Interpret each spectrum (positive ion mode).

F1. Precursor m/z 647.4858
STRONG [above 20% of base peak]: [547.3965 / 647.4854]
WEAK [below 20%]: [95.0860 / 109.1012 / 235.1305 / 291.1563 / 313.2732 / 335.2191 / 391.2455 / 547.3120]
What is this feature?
Tentative composition C37H68NaO7+. Retention 684 s.
Peak assignments: 235.1305 = C12H20NaO3+; 291.1563 = C15H24NaO4+; 313.2732 = C19H37O3+; 335.2191 = C18H32NaO4+; 391.2455 = C21H36NaO5+; 547.3965 = C31H56NaO6+ (loss of C6H12O); 647.4854 = precursor

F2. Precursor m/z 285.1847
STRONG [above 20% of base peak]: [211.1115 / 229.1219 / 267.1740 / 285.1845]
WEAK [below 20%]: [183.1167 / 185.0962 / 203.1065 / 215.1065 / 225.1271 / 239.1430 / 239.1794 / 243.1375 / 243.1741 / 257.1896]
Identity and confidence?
Tentative composition C19H25O2+. This spectrum alone may not be enough to confirm it. Retention 433 s.
Peak assignments: 183.1167 = C14H15+ (loss of C5H10O2); 185.0962 = C13H13O+ (loss of C6H12O); 203.1065 = C13H15O2+ (loss of C6H10); 211.1115 = C15H15O+ (loss of C4H10O); 215.1065 = C14H15O2+ (loss of C5H10); 225.1271 = C16H17O+ (loss of C3H8O); 229.1219 = C15H17O2+ (loss of C4H8); 239.1430 = C17H19O+ (loss of C2H6O); 239.1794 = C18H23+ (loss of CH2O2); 243.1375 = C16H19O2+ (loss of C3H6); 243.1741 = C17H23O+ (loss of C2H2O); 257.1896 = C18H25O+ (loss of CO); 267.1740 = C19H23O+ (loss of H2O); 285.1845 = precursor

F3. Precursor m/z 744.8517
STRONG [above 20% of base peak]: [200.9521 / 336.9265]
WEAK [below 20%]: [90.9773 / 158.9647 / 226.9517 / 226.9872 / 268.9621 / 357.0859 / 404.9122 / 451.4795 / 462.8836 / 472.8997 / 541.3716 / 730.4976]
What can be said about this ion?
Probably not a sample metabolite as such: salt cluster ion, C8H13O22PNa11+. Retention 632 s.

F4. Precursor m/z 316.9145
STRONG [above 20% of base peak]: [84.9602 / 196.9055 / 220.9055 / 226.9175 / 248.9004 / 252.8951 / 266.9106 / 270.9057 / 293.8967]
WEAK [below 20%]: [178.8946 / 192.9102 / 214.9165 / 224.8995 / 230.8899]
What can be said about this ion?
Likely inorganic or metal-containing ion. Retention 849 s.

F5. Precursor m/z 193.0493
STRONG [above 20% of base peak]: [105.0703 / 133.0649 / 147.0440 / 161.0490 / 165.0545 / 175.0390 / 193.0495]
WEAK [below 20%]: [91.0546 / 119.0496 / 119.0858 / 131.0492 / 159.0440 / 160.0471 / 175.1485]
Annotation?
Ion formula C10H9O4+; adduct and structure open. Retention 900 s.
Peak assignments: 91.0546 = C7H7+ (loss of C3H2O4); 105.0703 = C8H9+ (loss of C2O4); 119.0496 = C8H7O+ (loss of C2H2O3); 131.0492 = C9H7O+ (loss of CH2O3); 147.0440 = C9H7O2+ (loss of CH2O2); 165.0545 = C9H9O3+ (loss of CO); 175.0390 = C10H7O3+ (loss of H2O); 193.0495 = precursor

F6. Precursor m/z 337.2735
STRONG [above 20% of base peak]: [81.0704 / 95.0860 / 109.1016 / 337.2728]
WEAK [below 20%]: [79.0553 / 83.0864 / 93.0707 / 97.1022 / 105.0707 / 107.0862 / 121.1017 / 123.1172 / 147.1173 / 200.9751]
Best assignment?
Likely formula C21H38O4 ([M+H-H2O]+, ion C21H37O3+). Retention 416 s.
Peak assignments: 79.0553 = C6H7+; 81.0704 = C6H9+; 83.0864 = C6H11+; 93.0707 = C7H9+; 95.0860 = C7H11+; 97.1022 = C7H13+; 105.0707 = C8H9+; 107.0862 = C8H11+; 109.1016 = C8H13+; 121.1017 = C9H13+; 123.1172 = C9H15+; 147.1173 = C11H15+ (loss of C10H22O3); 337.2728 = precursor

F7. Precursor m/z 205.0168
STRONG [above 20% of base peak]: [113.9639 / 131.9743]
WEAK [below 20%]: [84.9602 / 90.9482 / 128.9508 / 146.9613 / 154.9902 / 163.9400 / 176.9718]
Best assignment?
Likely inorganic or metal-containing ion. Retention 848 s.

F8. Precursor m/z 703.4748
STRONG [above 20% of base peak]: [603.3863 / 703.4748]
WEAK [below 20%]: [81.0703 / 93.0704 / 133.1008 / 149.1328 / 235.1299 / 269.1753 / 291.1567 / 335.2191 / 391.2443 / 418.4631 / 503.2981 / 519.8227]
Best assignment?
By mass alone: 81.0703 C6H9+. No formula scored well. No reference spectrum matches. Retention 489 s.

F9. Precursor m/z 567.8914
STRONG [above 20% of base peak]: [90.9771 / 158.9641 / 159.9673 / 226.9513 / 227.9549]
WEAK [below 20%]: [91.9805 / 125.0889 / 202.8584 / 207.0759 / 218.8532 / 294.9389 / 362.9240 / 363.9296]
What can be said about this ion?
Likely inorganic or metal-containing ion. Retention 763 s.

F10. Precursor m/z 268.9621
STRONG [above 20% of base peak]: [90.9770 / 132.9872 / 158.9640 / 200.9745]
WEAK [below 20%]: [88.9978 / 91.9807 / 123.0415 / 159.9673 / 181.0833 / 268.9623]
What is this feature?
Likely inorganic or metal-containing ion. Retention 749 s.

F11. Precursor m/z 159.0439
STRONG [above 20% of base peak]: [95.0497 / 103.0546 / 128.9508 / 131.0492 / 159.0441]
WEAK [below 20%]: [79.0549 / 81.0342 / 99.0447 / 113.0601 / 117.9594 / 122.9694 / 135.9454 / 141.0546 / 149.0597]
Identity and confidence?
Ion formula C10H7O2+; adduct and structure open. Retention 900 s.

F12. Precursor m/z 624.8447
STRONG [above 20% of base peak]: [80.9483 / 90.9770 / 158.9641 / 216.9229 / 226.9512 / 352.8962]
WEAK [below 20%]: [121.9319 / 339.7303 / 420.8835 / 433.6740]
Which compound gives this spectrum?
Likely inorganic or metal-containing ion. Retention 607 s.

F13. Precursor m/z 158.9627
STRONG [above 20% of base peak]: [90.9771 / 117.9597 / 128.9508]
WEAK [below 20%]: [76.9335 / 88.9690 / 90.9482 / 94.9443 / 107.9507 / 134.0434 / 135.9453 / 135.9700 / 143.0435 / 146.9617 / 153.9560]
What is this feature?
Likely inorganic or metal-containing ion. Retention 457 s.

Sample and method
Organism: Stachytarpheta cayennensis
Acquired on: Q Exactive
Method: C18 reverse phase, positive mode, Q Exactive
Extract: methanol-water (4:1)
Latitude and longitude as deposited: 21.63 N, 158.04 W
Material: plant
Project: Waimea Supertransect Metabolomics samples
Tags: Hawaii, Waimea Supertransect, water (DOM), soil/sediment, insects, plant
